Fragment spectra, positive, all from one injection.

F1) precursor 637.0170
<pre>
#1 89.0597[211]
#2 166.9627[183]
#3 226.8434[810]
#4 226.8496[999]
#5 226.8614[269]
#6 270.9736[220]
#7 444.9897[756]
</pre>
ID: Likely inorganic or metal-containing ion. Estimated probability 0.65. Energy setting: 30.

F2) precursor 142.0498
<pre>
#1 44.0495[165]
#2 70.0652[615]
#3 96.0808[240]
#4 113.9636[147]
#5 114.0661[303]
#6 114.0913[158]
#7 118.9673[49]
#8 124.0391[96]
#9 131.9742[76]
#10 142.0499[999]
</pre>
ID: Best ion formula, uncertain: C6H8NO3+. Energy setting: 30.

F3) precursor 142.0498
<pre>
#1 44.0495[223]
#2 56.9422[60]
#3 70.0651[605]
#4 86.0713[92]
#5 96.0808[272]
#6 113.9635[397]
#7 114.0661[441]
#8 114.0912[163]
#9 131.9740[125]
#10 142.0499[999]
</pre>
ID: Best ion formula, uncertain: C6H8NO3+. Energy setting: 30.

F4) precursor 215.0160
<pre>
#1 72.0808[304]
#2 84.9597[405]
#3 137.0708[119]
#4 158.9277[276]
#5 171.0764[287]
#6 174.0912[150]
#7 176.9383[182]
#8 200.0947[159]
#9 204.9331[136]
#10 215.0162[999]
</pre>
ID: Best ion formula, uncertain: C6H8NaO7+. The call may need more than this one scan. Energy setting: 30.

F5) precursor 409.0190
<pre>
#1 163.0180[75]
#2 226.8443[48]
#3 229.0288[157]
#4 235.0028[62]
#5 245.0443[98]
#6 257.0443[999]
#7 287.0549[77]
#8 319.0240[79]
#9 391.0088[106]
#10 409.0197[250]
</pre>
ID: Candidate ion formulas, none certain: C12H15N2O10P2+, score 0.12. Losses from the precursor: H2O to 391.0088. Energy setting: 30.

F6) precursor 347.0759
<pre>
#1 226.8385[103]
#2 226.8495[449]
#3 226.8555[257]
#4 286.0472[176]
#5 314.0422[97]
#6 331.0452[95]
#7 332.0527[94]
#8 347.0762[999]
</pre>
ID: Likely formula C17H14O8 ([M+H]+, ion C17H15O8+). Energy setting: 30.

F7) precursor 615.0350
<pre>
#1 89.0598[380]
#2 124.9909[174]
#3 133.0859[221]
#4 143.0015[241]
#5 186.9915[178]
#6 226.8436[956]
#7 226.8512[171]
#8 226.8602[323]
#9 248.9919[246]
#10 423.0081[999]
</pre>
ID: Small ions: 133.0859 C6H13O3+, 89.0598 C4H9O2+. Energy setting: 30.

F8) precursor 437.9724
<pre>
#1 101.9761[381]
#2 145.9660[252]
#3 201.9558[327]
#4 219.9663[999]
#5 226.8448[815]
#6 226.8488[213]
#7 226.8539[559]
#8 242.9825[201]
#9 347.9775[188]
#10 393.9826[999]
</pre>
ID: Likely inorganic or metal-containing ion. Estimated probability 0.80. Energy setting: 30.

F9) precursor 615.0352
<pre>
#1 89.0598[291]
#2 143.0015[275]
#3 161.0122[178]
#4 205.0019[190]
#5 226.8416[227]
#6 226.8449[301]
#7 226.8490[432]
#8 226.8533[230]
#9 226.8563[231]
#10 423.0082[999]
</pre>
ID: Small ions: 89.0598 C4H9O2+. Energy setting: 30.

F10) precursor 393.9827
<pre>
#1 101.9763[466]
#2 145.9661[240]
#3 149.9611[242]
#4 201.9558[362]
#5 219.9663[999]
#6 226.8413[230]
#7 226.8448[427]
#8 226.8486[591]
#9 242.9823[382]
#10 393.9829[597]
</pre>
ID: Likely inorganic or metal-containing ion. Estimated probability 0.80. Energy setting: 30.

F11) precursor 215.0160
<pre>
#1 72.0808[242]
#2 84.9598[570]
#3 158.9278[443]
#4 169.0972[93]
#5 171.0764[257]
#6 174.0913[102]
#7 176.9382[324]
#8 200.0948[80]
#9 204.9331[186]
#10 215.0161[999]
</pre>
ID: Best ion formula, uncertain: C6H8NaO7+. The call may need more than this one scan. Energy setting: 30.

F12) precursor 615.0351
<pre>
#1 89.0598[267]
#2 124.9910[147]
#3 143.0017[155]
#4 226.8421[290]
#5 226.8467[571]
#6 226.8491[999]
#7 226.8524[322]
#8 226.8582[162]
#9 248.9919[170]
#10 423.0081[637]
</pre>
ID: Small ions: 89.0598 C4H9O2+. Energy setting: 30.

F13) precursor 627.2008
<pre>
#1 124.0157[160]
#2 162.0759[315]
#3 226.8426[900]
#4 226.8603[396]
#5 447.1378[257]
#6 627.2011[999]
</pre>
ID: Losses from the precursor: C6H12O6 to 447.1378. Small ions: 162.0759 C6H12NO4+. Energy setting: 30.

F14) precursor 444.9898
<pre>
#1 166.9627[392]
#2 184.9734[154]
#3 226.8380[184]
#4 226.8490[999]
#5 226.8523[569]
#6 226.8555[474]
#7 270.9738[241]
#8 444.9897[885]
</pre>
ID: Likely inorganic or metal-containing ion. Estimated probability 0.80. Energy setting: 30.

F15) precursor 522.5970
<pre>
#1 57.0699[13] (C4H9+)
#2 58.0666[52]
#3 71.0855[12] (C5H11+)
#4 226.8494[20]
#5 270.3154[42] (C18H40N+)
#6 298.3469[35] (C20H44N+)
#7 522.5969[999] (C36H76N+ (precursor))
</pre>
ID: The ion is C36H76N+. Likely class: Organonitrogen compounds. Estimated probability 1.00. Energy setting: 30.

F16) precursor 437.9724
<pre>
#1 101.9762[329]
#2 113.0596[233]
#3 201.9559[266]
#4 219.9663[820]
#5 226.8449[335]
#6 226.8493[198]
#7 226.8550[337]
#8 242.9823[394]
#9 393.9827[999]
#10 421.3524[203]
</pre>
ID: Likely inorganic or metal-containing ion. Estimated probability 0.80. Energy setting: 30.

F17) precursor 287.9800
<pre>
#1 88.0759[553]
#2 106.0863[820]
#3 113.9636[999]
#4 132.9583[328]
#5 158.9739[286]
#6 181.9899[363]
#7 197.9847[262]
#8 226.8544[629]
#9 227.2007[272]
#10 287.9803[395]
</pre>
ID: Likely inorganic or metal-containing ion. Estimated probability 0.80. Energy setting: 30.

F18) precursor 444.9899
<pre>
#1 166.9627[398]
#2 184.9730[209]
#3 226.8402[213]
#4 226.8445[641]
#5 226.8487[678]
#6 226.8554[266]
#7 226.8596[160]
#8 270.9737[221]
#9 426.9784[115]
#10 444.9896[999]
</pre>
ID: Likely inorganic or metal-containing ion. Estimated probability 0.80. Energy setting: 30.

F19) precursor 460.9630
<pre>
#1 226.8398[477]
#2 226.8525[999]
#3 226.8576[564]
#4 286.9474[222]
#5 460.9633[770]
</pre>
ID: Likely inorganic or metal-containing ion. Estimated probability 0.65. Energy setting: 30.

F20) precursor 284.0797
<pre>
#1 57.0699[230] (C4H9+)
#2 60.0808[999] (C3H10N+)
#3 71.0856[174] (C5H11+)
#4 85.0284[193] (C4H5O2+)
#5 100.0216[263] (C4H6NS+)
#6 122.0270[266] (C3H8NO2S+)
#7 146.0269[263] (C5H8NO2S+)
#8 164.0374[133] (C5H10NO3S+)
#9 226.8440[210]
#10 284.0795[500] (C9H18NO7S+ (precursor))
</pre>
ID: Best ion formula, uncertain: C9H18NO7S+. Estimated probability 0.51. Energy setting: 30.

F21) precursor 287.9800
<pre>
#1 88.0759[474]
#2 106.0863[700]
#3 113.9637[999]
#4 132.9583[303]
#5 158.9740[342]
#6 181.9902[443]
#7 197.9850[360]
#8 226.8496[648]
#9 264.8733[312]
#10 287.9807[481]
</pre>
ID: Likely inorganic or metal-containing ion. Estimated probability 0.80. Energy setting: 30.

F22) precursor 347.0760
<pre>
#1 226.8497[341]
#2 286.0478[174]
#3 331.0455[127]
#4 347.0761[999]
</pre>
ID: Likely formula C17H14O8 ([M+H]+, ion C17H15O8+). Energy setting: 30.

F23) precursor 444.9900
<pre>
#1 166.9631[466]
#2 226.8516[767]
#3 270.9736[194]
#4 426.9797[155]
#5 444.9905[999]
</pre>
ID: Likely inorganic or metal-containing ion. Estimated probability 0.80. Energy setting: 30.

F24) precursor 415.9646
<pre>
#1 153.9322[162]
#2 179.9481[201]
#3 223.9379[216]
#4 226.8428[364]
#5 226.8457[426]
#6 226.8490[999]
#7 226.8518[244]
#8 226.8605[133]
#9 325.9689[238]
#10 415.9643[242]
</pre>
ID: Likely inorganic or metal-containing ion. Estimated probability 0.80. Energy setting: 30.

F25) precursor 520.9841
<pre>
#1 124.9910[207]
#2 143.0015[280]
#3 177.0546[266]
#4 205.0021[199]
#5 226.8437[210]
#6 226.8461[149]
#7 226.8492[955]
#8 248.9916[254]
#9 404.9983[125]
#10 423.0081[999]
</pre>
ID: Losses from the precursor: H3PO4 to 423.0081. Energy setting: 30.

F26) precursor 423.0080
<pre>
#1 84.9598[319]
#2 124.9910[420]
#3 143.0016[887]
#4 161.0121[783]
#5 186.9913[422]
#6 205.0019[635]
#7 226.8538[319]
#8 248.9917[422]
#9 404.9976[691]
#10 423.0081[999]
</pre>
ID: Likely metal adduct ion. Estimated probability 0.62. Energy setting: 30.

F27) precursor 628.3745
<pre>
#1 89.0597[69]
#2 134.0600[142] (C8H8NO+)
#3 136.0391[251] (C7H6NO2+)
#4 226.8486[144]
#5 404.1241[154] (C22H18N3O5+)
#6 516.2505[100] (C30H34N3O5+)
#7 628.3747[999] (C38H50N3O5+ (precursor))
</pre>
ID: [M+H]+ of C38H49N3O5, probably Bemotrizinol, CCCCC(CC)COc1ccc(-c2nc(-c3ccc(OC)cc3)nc(-c3ccc(OCC(CC)CCCC)cc3O)n2)c(O)c1. Estimated probability 0.90. Energy setting: 30.
Ranked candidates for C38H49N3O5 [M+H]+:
- Bemotrizinol, CCCCC(CC)COc1ccc(-c2nc(-c3ccc(OC)cc3)nc(-c3ccc(OCC(CC)CCCC)cc3O)n2)c(O)c1: 90%
- none of these: 10%

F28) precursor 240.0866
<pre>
#1 150.0549[128] (C8H8NO2+ (C3H6O3 lost))
#2 152.0707[108] (C8H10NO2+ (C3H4O3 lost))
#3 194.0810[227] (C10H12NO3+ (CH2O2 lost))
#4 196.0965[130] (C10H14NO3+ (CO2 lost))
#5 198.9819[56]
#6 216.9508[57]
#7 216.9922[191]
#8 226.8463[158]
#9 226.8498[86]
#10 240.0865[999] (C11H14NO5+ (precursor))
</pre>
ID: Best ion formula, uncertain: C11H14NO5+. Estimated probability 0.65. Energy setting: 30.

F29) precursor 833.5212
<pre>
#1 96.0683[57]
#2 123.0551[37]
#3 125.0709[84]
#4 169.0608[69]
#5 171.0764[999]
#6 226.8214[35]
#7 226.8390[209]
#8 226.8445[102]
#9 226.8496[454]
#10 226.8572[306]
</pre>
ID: Small ions: 171.0764 C7H11N2O3+, 169.0608 C7H9N2O3+, 125.0709 C6H9N2O+. Energy setting: 30.

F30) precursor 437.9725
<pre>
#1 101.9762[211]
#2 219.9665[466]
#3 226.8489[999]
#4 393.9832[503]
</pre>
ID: Likely inorganic or metal-containing ion. Estimated probability 0.65. Energy setting: 30.
